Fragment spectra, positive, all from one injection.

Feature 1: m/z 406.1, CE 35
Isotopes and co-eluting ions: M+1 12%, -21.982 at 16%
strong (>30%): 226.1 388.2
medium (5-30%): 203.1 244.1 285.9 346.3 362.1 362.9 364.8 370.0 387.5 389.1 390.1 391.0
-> Best ion formula, uncertain: C14H25NNaO11+. This spectrum alone may not be enough to confirm it. Retention 7.0 min.

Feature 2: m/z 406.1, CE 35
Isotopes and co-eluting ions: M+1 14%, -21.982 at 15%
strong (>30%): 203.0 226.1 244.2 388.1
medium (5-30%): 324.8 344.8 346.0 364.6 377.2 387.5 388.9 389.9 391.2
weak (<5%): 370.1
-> Best ion formula, uncertain: C14H25NNaO11+. This spectrum alone may not be enough to confirm it. (p = 0.68). Retention 7.1 min.
Structure candidates for C14H25NO11 [M+Na]+, most likely first: CC(=O)NC1C(OC(C(O)CO)C(O)C(O)C=O)OC(CO)C(O)C1O 0.07; Glycan Lacto-N-biose, CC(=O)NC1C(O)OC(CO)C(O)C1OC1OC(CO)C(O)C(O)C1O 0.03; something else 0.90

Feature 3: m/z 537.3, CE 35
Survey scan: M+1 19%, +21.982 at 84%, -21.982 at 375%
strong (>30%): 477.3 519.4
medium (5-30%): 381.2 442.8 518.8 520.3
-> Best ion formula, uncertain: C33H46O4P+. This spectrum alone may not be enough to confirm it. Retention 18.2 min.

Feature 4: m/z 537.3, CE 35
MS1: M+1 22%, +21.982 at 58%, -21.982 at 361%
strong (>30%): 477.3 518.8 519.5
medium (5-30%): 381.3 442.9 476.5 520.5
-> Best ion formula, uncertain: C33H46O4P+. This spectrum alone may not be enough to confirm it. Retention 20.6 min.

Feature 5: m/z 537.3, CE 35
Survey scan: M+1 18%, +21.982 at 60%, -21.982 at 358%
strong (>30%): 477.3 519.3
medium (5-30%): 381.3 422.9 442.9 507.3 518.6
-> Best ion formula, uncertain: C33H46O4P+. This spectrum alone may not be enough to confirm it. Retention 22.0 min.

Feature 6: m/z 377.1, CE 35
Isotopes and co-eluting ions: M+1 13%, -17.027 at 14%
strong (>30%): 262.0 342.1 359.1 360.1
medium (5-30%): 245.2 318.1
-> Best ion formula, uncertain: C17H21N4O6+. This spectrum alone may not be enough to confirm it. Retention 26.4 min.

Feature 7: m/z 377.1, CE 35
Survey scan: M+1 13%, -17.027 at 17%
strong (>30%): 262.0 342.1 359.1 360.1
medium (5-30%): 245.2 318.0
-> Best ion formula, uncertain: C17H21N4O6+. This spectrum alone may not be enough to confirm it. Retention 26.5 min.

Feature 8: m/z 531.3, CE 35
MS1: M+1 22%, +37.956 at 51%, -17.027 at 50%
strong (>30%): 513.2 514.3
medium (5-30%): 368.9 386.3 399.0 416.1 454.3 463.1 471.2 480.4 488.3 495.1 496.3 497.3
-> Best ion formula, uncertain: C27H47O8S+. This spectrum alone may not be enough to confirm it. Retention 33.6 min.

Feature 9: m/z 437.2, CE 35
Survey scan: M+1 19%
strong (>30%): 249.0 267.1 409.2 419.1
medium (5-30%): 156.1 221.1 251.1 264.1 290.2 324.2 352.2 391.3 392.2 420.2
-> Best ion formula, uncertain: C21H34NaO8+. This spectrum alone may not be enough to confirm it. Retention 35.1 min.

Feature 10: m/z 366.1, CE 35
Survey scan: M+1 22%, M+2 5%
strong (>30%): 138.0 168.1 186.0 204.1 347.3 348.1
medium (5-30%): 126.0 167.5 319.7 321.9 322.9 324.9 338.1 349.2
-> Best ion formula, uncertain: C14H24NO10+. This spectrum alone may not be enough to confirm it. Retention 36.5 min.

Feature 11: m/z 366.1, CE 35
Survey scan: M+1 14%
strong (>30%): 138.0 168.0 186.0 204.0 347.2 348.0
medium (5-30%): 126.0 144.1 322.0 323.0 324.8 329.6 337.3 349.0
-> Best ion formula, uncertain: C14H24NO10+. This spectrum alone may not be enough to confirm it. Retention 36.8 min.

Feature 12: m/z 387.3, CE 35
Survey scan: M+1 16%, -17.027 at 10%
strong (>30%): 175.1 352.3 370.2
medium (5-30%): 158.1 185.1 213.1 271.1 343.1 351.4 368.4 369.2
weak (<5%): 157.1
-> Best ion formula, uncertain: C17H35N6O4+. This spectrum alone may not be enough to confirm it. Retention 37.5 min.

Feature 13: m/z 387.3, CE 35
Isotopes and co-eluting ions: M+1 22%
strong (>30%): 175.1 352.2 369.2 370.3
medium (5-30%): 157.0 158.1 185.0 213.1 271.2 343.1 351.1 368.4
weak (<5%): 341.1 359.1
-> Best ion formula, uncertain: C17H35N6O4+. This spectrum alone may not be enough to confirm it. Retention 37.7 min.

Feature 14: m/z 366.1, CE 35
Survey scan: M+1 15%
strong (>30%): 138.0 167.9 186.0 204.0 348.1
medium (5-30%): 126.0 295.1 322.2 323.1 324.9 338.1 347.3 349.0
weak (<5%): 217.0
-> Best ion formula, uncertain: C14H24NO10+. This spectrum alone may not be enough to confirm it. Retention 38.2 min.

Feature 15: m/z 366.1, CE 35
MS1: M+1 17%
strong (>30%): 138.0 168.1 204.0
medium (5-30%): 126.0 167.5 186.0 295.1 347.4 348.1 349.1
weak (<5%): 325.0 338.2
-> Best ion formula, uncertain: C14H24NO10+. This spectrum alone may not be enough to confirm it. Retention 38.5 min.

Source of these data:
Sample origin: Homo sapiens
Mass spectrometer: Thermo LTQ XL
Study design: In-gel proteomic characterization of pooled exercise-induced sweat to deepen coverage of the sweat protein content. Pooled sweat was separated on two SDS-PAGE gels with different loading (peptide-based vs protein-based), and gel slices were analysed.
Preparation in this study: Sweat pooled, frozen, lyophilized; SDS-PAGE in 2 gels (175 ug peptides or 2 ug protein), slices excised, in-gel digested, reversed-phase nanoLC-MS/MS (Easy-Spray PepMap) on LTQ XL.
Method: gel loaded with 175ug_Peptide
Material: sweat
Fraction: gel slice 5
Treatment: exercise on treadmill
Project: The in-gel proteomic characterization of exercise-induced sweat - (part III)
